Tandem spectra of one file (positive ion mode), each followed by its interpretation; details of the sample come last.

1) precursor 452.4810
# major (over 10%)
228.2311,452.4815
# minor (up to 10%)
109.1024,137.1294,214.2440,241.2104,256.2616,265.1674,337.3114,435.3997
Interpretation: Tentative composition C30H62NO+. This scan alone may not settle the call. Elutes at 550 s.

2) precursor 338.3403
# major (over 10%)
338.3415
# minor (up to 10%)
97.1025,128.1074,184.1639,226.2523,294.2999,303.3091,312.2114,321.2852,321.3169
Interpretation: A weak lead: FA 22:1 amide, C22H43NO, [M+H]+. Elutes at 535 s.

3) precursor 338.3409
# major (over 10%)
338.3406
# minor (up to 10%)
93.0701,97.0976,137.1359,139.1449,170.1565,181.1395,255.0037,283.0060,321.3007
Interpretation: Tentative composition C22H44NO+. This scan alone may not settle the call. Elutes at 542 s.

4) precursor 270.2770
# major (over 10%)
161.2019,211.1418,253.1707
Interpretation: Tentative composition C17H36NO+. This scan alone may not settle the call. Elutes at 552 s.

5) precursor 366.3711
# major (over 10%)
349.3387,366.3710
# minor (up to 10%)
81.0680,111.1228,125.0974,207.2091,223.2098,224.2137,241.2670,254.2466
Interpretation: Tentative composition C24H48NO+. This scan alone may not settle the call. Elutes at 541 s.

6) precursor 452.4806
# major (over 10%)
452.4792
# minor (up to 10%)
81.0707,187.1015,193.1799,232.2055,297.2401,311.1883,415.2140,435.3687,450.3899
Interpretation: Tentative composition C30H62NO+. This scan alone may not settle the call. Elutes at 550 s.

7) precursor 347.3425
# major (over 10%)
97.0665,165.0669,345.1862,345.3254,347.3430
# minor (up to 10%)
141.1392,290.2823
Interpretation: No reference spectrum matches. Tentative formulas, best first: C23H43N2+ 0.14. Low-mass fragments fit 141.1392 C8H17N2+, 97.0665 C6H9O+. Elutes at 561 s.

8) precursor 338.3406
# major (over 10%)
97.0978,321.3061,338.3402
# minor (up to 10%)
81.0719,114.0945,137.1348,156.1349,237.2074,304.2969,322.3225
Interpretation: Tentative composition C22H44NO+. This scan alone may not settle the call. Elutes at 540 s.

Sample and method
MS platform: maXis
Run type: blank
Study: Staphylococcus healthy skin isolates
Repository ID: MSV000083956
